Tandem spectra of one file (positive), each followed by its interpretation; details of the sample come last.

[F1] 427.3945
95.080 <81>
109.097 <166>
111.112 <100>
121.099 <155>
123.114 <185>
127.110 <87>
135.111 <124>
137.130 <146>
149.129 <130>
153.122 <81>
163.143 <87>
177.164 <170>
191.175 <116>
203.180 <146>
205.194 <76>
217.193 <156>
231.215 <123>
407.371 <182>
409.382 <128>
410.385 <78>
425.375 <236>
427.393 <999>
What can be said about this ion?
Composition C30H51O+; not identified further. Observed at 6.2 min.

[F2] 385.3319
107.066 <38>
111.115 <54> (C8H15+)
127.109 <34>
128.114 <36>
139.070 <38>
145.121 <49> (C8H17O2+)
146.998 <56>
164.087 <33>
185.010 <54>
213.185 <737> (C13H25O2+)
214.183 <74>
220.022 <46>
240.896 <38>
241.218 <999> (C15H29O2+)
242.221 <208>
243.219 <38>
281.108 <49>
309.217 <38>
324.213 <57>
338.349 <84>
364.132 <34>
383.277 <82>
What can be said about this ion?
Best ion formula, uncertain: C23H45O4+. Observed at 6.2 min.
Possible structures for C23H44O4 [M+H]+ (probability): CCCCC(CC)C(=O)OC(C)CC(OC(=O)C(CC)CCCC)C(C)C 7% | (2,2-dimethyl-3-octanoyloxypropyl) decanoate, CCCCCCCCCC(=O)OCC(C)(C)COC(=O)CCCCCCC 4% | something else 89%

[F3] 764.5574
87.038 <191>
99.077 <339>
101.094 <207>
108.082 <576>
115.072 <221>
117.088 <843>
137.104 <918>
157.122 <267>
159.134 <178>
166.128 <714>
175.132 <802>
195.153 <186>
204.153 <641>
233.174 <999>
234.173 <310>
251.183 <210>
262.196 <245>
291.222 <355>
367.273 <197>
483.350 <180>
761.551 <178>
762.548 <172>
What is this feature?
Best ion formula, uncertain: C42H79NNaO9+. This ion alone may not settle the call. Observed at 6.2 min.

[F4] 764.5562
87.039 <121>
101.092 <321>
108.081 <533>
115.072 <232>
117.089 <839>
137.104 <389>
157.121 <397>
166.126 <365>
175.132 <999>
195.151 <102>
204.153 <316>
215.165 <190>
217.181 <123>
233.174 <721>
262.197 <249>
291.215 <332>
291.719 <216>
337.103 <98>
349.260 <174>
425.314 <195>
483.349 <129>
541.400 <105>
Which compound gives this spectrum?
Small ions: 108.081 C7H10N+. Observed at 6.2 min.

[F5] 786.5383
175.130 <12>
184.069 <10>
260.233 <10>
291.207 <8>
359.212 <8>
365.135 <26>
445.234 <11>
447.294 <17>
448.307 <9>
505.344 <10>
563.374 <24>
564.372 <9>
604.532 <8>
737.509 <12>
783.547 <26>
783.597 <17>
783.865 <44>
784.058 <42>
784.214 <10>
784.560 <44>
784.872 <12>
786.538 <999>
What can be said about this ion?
Best ion formula, uncertain: C46H77NO7P+. This ion alone may not settle the call. Observed at 6.2 min.

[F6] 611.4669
107.080 <32>
121.069 <21>
189.112 <35>
205.197 <89>
211.135 <26>
218.204 <23>
259.200 <28>
285.222 <23>
327.273 <32>
405.357 <60> (C23H49O5+)
406.356 <23>
423.362 <999> (C30H47O+)
424.367 <430>
425.374 <106> (C30H49O+)
426.384 <35>
443.184 <38>
573.547 <28>
608.501 <22>
609.469 <49>
611.463 <26> (C39H63O5+ (precursor))
What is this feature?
Ion C39H63O5+, likely [M+H]+ of C39H62O5; structure open. Likely class: Prenol lipids. Observed at 6.2 min.

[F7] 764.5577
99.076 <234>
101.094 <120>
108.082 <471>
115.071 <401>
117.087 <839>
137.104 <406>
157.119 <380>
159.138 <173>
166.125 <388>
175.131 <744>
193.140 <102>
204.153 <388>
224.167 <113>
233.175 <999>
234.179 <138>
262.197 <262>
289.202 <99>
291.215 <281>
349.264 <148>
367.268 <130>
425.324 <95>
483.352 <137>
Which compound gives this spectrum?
Best ion formula, uncertain: C42H79NNaO9+. This ion alone may not settle the call. Some main peaks are unassigned, so the spectrum may be mixed. Observed at 6.2 min.

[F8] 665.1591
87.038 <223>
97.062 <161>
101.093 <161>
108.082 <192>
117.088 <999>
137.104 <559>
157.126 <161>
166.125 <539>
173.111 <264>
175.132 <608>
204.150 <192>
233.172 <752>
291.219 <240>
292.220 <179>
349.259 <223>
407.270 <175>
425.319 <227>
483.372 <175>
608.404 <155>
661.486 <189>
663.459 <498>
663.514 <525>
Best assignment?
Small ions: 108.082 C7H10N+. Observed at 6.2 min.

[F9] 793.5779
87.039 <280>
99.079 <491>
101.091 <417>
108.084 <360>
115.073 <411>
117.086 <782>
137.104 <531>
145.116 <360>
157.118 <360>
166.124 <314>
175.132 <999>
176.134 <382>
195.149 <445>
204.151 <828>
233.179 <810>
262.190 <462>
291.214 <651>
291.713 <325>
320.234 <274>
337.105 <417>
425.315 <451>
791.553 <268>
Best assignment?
Best ion formula, uncertain: C44H83NaO8P+. This ion alone may not settle the call. Observed at 6.3 min.

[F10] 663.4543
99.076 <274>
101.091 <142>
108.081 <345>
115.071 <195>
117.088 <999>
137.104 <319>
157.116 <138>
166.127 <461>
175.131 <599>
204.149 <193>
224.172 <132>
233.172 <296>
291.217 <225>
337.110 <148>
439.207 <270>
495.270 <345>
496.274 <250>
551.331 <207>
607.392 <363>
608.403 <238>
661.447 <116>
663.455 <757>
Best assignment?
Composition C42H64O4P+; not identified further. A better scan would help confirm this. Some main peaks are unassigned, so the spectrum may be mixed. Observed at 6.3 min.

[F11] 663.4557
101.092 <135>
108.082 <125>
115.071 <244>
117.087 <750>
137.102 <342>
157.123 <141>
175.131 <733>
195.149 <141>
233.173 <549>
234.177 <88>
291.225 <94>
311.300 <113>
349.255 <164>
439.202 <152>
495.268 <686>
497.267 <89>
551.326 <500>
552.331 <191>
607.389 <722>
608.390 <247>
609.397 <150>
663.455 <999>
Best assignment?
Composition C42H64O4P+; not identified further. A better scan would help confirm this. Observed at 6.3 min.

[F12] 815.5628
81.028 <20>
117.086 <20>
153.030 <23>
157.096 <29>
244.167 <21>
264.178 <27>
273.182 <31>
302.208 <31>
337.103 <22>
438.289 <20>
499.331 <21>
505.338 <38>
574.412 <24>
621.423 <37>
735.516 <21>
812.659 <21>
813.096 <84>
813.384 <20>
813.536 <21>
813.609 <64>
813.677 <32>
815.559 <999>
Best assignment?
Best ion formula, uncertain: C46H81NaO8P+. This ion alone may not settle the call. Observed at 6.3 min.

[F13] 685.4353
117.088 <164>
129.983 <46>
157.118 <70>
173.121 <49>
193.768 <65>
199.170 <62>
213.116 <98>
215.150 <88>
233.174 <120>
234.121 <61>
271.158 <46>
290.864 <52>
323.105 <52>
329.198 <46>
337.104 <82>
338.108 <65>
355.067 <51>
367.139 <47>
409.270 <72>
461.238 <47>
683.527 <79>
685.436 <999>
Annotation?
Composition C42H63NaO4P+; not identified further. This ion alone may not settle the call. Observed at 6.3 min.

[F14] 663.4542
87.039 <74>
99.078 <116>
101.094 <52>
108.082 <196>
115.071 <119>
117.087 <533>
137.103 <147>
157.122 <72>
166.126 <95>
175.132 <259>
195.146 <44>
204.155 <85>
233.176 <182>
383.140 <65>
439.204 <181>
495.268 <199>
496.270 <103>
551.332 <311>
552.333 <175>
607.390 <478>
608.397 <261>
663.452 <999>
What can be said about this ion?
Composition C42H64O4P+; not identified further. A better scan would help confirm this. Observed at 6.3 min.

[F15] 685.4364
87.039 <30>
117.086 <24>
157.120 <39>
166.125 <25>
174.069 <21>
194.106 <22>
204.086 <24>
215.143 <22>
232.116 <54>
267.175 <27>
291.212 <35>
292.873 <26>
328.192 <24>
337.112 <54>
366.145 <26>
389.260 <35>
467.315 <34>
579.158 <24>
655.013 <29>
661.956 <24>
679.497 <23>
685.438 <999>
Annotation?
Composition C42H63NaO4P+; not identified further. This ion alone may not settle the call. Observed at 6.3 min.

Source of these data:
Organism or sample type: Homo sapiens
Mass spectrometer: maXis
Clinical group: healthy
Material: skin
Dataset: DrugMetabolism
Tags: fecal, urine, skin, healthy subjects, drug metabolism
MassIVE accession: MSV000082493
